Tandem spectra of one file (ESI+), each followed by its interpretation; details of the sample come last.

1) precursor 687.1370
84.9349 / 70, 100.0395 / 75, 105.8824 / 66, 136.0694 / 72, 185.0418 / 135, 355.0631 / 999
Best ion formula, uncertain: C26H32NaO20+. tR 1.9 min.
Fragment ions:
- 355.0631: C13H16NaO10+
- 185.0418: C6H10NaO5+

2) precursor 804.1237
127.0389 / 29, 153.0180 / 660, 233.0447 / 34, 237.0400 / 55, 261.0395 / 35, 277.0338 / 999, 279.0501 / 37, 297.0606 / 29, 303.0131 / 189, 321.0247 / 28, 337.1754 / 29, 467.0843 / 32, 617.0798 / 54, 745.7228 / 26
[M+NH4]+ of C34H26O22; a weak lead is O=C(OC1OC2COC(=O)c3cc(O)c(O)c(O)c3-c3c(cc(O)c(O)c3O)C(=O)OC(C2O)C1OC(=O)c1cc(O)c(O)c(O)c1)c1cc(O)c(O)c(O)c1 or something close to it. Class: Tannins. tR 2.1 min.
Fragment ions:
- 277.0338: C13H9O7+
- 237.0400: C11H9O6+
- 153.0180: C7H5O4+

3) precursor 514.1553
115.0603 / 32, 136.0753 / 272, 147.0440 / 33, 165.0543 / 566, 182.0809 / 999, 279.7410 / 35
Best ion formula, uncertain: C20H29NNaO13+. Another ion of the same compound would help confirm this. tR 2.3 min.
Fragment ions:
- 182.0809: C9H12NO3+
- 165.0543: C9H9O3+
- 136.0753: C8H10NO+

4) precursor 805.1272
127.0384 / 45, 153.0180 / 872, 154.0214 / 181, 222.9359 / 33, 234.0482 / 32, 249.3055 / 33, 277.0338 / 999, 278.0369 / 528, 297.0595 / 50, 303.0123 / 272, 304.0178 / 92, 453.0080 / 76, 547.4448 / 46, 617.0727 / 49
[M+NH4]+ of C34H26O22; a weak lead is O=C(OC1OC2COC(=O)c3cc(O)c(O)c(O)c3-c3c(cc(O)c(O)c3O)C(=O)OC(C2O)C1OC(=O)c1cc(O)c(O)c(O)c1)c1cc(O)c(O)c(O)c1 or something close to it. What was isolated is the M+1 isotope of that ion. tR 3.6 min.

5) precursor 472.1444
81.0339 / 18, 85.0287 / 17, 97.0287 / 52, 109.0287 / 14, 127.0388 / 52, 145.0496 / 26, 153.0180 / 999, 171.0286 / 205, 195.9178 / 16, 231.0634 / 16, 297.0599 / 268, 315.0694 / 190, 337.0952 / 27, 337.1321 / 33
Likely formula C20H22O12 ([M+NH4]+, ion C20H26NO12+). tR 3.7 min.
Fragment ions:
- 315.0694: C13H15O9+
- 297.0599: C13H13O8+
- 171.0286: C7H7O5+
- 153.0180: C7H5O4+
- 127.0388: C6H7O3+
- 97.0287: C5H5O2+
Structure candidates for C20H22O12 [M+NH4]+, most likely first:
- 0.19 COc1cc(OC2OC(COC(=O)c3cc(O)c(O)c(O)c3)C(O)C(O)C2O)ccc1O
- 0.81 other

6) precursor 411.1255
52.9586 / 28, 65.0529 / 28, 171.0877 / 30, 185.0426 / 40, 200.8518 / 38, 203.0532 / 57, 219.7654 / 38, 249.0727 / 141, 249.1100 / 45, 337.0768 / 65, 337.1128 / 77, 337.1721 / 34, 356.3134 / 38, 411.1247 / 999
Best ion formula, uncertain: C17H24NaO10+. tR 3.7 min.
Fragment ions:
- 411.1247: precursor
- 337.1128: C13H21O10+ (loss of C4H3Na)
- 249.1100: C12H18NaO4+
- 249.0727: C11H14NaO5+
- 203.0532: C6H12NaO6+
- 185.0426: C6H10NaO5+
Structure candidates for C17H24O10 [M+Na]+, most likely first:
- 0.08 Epivogeloside, C=CC1C(OC2OC(CO)C(O)C(O)C2O)OC=C2C(=O)OC(OC)CC21
- 0.06 Verbenalin, COC(=O)C1=COC(OC2OC(CO)C(O)C(O)C2O)C2C(C)CC(=O)C12
- 0.05 Geniposide, COC(=O)C1=COC(OC2OC(CO)C(O)C(O)C2O)C2C(CO)=CCC12
- 0.81 other

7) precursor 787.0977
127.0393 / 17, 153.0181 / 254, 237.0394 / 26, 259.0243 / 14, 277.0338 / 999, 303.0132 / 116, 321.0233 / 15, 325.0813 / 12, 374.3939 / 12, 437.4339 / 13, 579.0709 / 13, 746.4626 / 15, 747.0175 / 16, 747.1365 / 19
Likely formula C34H26O22 ([M+H]+, ion C34H27O22+). Class: Tannins. tR 3.9 min.
Fragment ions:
- 277.0338: C13H9O7+
- 153.0181: C7H5O4+
Structure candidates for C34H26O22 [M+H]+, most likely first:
- 0.11 Tellimagrandin I, O=C(OC1C(O)OC2COC(=O)c3cc(O)c(O)c(O)c3-c3c(cc(O)c(O)c3O)C(=O)OC2C1OC(=O)c1cc(O)c(O)c(O)c1)c1cc(O)c(O)c(O)c1
- 0.04 O=C(OCC1OC(OC(=O)c2cc(O)c(O)c(O)c2)C(O)C2OC(=O)c3cc(O)c(O)c(O)c3-c3c(cc(O)c(O)c3O)C(=O)OC12)c1cc(O)c(O)c(O)c1
- 0.85 other

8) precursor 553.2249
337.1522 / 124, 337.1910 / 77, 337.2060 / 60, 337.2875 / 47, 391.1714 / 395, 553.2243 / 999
Likely formula C25H38O12 ([M+Na]+, ion C25H38NaO12+). This scan alone may not settle the call. tR 3.9 min.
Fragment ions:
- 553.2243: precursor
- 391.1714: C19H28NaO7+

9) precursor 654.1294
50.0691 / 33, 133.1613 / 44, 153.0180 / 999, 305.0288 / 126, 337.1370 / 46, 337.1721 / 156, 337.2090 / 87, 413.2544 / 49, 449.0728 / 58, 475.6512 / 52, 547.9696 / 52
[M+NH4]+ of C27H24O18; a weak lead is 1,2,6-Trigalloylglucose, O=C(OCC1OC(OC(=O)c2cc(O)c(O)c(O)c2)C(OC(=O)c2cc(O)c(O)c(O)c2)C(O)C1O)c1cc(O)c(O)c(O)c1 or something close to it. tR 4.0 min.
Fragment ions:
- 449.0728: C20H17O12+
- 305.0288: C14H9O8+
- 153.0180: C7H5O4+
Structure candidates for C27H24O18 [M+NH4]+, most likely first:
- 0.30 1,3,6-tri-O-galloylglucose, O=C(OCC1OC(OC(=O)c2cc(O)c(O)c(O)c2)C(O)C(OC(=O)c2cc(O)c(O)c(O)c2)C1O)c1cc(O)c(O)c(O)c1
- 0.04 1,2,6-Trigalloylglucose, O=C(OCC1OC(OC(=O)c2cc(O)c(O)c(O)c2)C(OC(=O)c2cc(O)c(O)c(O)c2)C(O)C1O)c1cc(O)c(O)c(O)c1
- 0.66 other

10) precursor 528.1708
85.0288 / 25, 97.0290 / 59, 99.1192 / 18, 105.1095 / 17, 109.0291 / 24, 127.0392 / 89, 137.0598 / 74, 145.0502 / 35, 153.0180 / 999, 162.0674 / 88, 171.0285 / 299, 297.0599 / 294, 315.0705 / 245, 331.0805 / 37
[M+NH4]+ of C23H26O13; a weak lead is COc1cc(C2OC3C(OC2CO)OC(COC(=O)c2cc(O)c(O)c(O)c2)C(O)C3O)ccc1O or something close to it. tR 4.2 min.
Fragment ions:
- 315.0705: C13H15O9+
- 297.0599: C13H13O8+
- 171.0285: C7H7O5+
- 153.0180: C7H5O4+
- 137.0598: C8H9O2+
- 127.0392: C6H7O3+
- 97.0290: C5H5O2+
Structure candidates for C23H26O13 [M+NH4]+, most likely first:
- 0.08 COc1cc(C2OC3C(OC2CO)OC(COC(=O)c2cc(O)c(O)c(O)c2)C(O)C3O)ccc1O
- 0.03 COc1cc(C2OC3C(OC2COC(=O)c2cc(O)c(O)c(O)c2)OC(CO)C(O)C3O)ccc1O
- 0.89 other

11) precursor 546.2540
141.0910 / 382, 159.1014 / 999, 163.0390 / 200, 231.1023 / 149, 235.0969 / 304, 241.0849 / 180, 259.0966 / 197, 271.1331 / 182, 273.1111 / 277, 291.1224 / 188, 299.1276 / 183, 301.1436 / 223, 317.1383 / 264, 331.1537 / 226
Likely formula C25H36O12 ([M+NH4]+, ion C25H40NO12+). tR 4.2 min.
Fragment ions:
- 299.1276: C18H19O4+
- 291.1224: C16H19O5+
- 273.1111: C16H17O4+
- 271.1331: C17H19O3+
- 259.0966: C15H15O4+
- 241.0849: C15H13O3+
- 235.0969: C13H15O4+
- 231.1023: C14H15O3+
- 163.0390: C9H7O3+
- 159.1014: C8H15O3+
- 141.0910: C8H13O2+

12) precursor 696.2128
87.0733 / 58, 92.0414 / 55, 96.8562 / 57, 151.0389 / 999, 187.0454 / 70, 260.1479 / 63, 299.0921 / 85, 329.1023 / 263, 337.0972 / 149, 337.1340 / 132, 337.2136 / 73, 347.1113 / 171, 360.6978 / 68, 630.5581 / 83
Tentative formulas, best first: C24H43NO20P+ (75% of fragment height). tR 4.3 min.

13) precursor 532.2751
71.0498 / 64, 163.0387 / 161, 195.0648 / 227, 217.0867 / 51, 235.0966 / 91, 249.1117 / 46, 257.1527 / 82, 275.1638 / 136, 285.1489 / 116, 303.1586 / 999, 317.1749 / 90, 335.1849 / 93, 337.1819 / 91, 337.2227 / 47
Likely formula C25H38O11 ([M+NH4]+, ion C25H42NO11+). Some main peaks are unassigned, so the spectrum may be mixed. tR 4.4 min.

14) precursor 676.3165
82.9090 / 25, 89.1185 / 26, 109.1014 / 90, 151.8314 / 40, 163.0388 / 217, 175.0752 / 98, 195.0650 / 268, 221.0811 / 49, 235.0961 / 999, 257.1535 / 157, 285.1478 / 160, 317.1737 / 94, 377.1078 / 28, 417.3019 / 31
Tentative formulas, best first: C31H50NO15+ (86% of fragment height). Top candidate: [M+NH4]+ of C31H46O15. Under C31H50NO15+: fragments: 317.1737 C19H25O4+, 285.1478 C18H21O3+, 257.1535 C17H21O2+, 235.0961 C13H15O4+, 221.0811 C12H13O4+, 195.0650 C10H11O4+, 175.0752 C11H11O2+, 163.0388 C9H7O3+, 109.1014 C8H13+. tR 4.6 min.

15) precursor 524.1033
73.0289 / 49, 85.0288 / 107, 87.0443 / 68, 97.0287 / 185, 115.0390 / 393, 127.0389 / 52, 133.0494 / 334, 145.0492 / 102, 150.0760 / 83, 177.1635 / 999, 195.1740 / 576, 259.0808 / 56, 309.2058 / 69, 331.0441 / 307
Best ion formula, uncertain: C22H22NO14+. tR 4.7 min.

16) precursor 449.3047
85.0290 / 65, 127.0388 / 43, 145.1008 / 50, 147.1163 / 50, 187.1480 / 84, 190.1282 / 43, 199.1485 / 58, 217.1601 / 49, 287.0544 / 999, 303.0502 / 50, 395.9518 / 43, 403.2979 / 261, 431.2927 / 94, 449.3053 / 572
Best ion formula, uncertain: C30H41O3+. Some main peaks are unassigned, so the spectrum may be mixed. tR 4.8 min.

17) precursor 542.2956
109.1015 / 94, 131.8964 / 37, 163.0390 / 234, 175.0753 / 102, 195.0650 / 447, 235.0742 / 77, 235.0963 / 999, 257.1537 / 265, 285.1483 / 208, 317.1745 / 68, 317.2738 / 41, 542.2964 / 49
Likely formula C27H40O10 ([M+NH4]+, ion C27H44NO10+). tR 5.2 min.
Fragment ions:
- 542.2964: precursor
- 317.1745: C19H25O4+
- 285.1483: C18H21O3+
- 257.1537: C17H21O2+
- 235.0963: C13H15O4+
- 235.0742: C16H11O2+
- 195.0650: C10H11O4+
- 175.0753: C11H11O2+
- 163.0390: C9H7O3+
- 109.1015: C8H13+

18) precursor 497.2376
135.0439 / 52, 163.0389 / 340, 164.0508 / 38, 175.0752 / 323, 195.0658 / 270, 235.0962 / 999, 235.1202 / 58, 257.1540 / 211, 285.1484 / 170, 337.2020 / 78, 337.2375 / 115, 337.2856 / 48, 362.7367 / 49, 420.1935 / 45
Best ion formula, uncertain: C25H37O10+. tR 5.3 min.
Fragment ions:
- 337.2375: C20H33O4+
- 337.2020: C19H29O5+
- 285.1484: C18H21O3+
- 257.1540: C17H21O2+
- 235.0962: C13H15O4+
- 195.0658: C10H11O4+
- 175.0752: C11H11O2+
- 163.0389: C9H7O3+
- 135.0439: C8H7O2+

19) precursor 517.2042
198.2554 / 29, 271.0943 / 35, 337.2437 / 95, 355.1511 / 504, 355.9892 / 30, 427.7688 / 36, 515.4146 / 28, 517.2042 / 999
Best ion formula, uncertain: C25H34NaO10+. tR 5.4 min.
Fragment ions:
- 517.2042: precursor
- 355.1511: C19H24NaO5+
- 271.0943: C14H16NaO4+

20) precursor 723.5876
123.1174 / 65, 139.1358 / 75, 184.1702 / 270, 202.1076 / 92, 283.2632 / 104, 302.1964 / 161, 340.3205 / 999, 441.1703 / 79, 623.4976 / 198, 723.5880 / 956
Best ion formula, uncertain: C42H79N2O7+. tR 7.3 min.
Fragment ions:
- 723.5880: precursor
- 623.4976: C36H67N2O6+
- 340.3205: C21H42NO2+
- 302.1964: C15H28NO5+
- 283.2632: C18H35O2+
- 202.1076: C9H16NO4+
- 184.1702: C11H22NO+
- 123.1174: C9H15+

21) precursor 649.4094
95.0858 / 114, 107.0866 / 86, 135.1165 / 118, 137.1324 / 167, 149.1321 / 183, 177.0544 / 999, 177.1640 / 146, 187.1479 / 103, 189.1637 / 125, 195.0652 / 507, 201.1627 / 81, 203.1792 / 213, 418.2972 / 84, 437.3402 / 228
[M+H]+ of C40H56O7; a weak lead is COc1cc(C=CC(=O)OC2C(O)CC3(C)C(CCC4(C)C3CC=C3C5C(C)C(C)CCC5(C(=O)O)CCC34C)C2(C)C)ccc1O or something close to it. Class: Prenol lipids. tR 7.4 min.
Fragment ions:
- 437.3402: C30H45O2+
- 203.1792: C15H23+
- 201.1627: C15H21+
- 195.0652: C10H11O4+
- 189.1637: C14H21+
- 187.1479: C14H19+
- 177.1640: C13H21+
- 177.0544: C10H9O3+
- 149.1321: C11H17+
- 137.1324: C10H17+
- 135.1165: C10H15+
- 95.0858: C7H11+
Structure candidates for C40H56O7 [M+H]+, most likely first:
- 0.05 COc1cc(C=CC(=O)OC2C(O)CC3(C)C(CCC4(C)C3CC=C3C5C(C)C(C)CCC5(C(=O)O)CCC34C)C2(C)C)ccc1O
- 0.05 COc1cc(C=CC(=O)OCC23CCC4(C(=O)O)CCC(C)C(C)C4C2=CCC2C4(C)CCC(O)C(C)(C)C4CCC23C)ccc1O
- 0.04 Eucalyptolic acid, COc1cc(C=CC(=O)OC2C(O)CC3(C)C(CCC4(C)C3CC=C3C5CC(C)(C)CCC5(C(=O)O)CCC34C)C2(C)C)ccc1O
- 0.04 COc1cc(C=CC(=O)OCC23CCC4(C(=O)O)CCC(C)(C)CC4C2=CCC2C4(C)CCC(O)C(C)(C)C4CCC23C)ccc1O
- 0.82 other

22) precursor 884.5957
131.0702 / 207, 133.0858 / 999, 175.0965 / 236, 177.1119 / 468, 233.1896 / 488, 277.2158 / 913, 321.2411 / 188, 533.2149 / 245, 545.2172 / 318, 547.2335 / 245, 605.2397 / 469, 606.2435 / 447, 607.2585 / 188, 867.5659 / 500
Best ion formula, uncertain: C44H86NO16+. This scan alone may not settle the call. tR 8.0 min.
Fragment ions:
- 867.5659: C44H83O16+ (loss of NH3)
- 321.2411: C20H33O3+
- 277.2158: C18H29O2+
- 233.1896: C16H25O+
- 177.1119: C8H17O4+
- 175.0965: C8H15O4+
- 133.0858: C6H13O3+
- 131.0702: C6H11O3+
Structure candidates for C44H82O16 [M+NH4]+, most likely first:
- 0.26 CC(C)(C)CC(C)(C)c1ccc(OCCOCCOCCOCCOCCOCCOCCOCCOCCOCCOCCOCCOCCOCCOCCO)cc1
- 0.07 CCCCCCCCc1ccc(OCCOCCOCCOCCOCCOCCOCCOCCOCCOCCOCCOCCOCCOCCOCCO)cc1
- 0.67 other

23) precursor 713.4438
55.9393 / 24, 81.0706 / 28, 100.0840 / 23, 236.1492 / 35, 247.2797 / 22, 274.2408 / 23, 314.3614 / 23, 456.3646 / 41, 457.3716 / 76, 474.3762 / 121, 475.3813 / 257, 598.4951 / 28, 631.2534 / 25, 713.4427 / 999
Ion formula C36H66NaO12+; adduct and structure open. Another ion of the same compound would help confirm this. tR 8.1 min.

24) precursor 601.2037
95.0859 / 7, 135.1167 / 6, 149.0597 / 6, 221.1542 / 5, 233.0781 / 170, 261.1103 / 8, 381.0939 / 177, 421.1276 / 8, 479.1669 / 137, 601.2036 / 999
Likely formula C32H34O10 ([M+Na]+, ion C32H34NaO10+). Another ion of the same compound would help confirm this. tR 8.2 min.
Fragment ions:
- 601.2036: precursor
- 479.1669: C25H28NaO8+
- 381.0939: C19H18NaO7+
- 261.1103: C13H18NaO4+
- 233.0781: C11H14NaO4+

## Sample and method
Organism: Fuchsia procumbens
MS platform: Orbitrap Fusion
Setting: botanical garden, adult live plants
Material: stem
Dataset: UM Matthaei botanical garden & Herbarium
Tags: Plant peptides
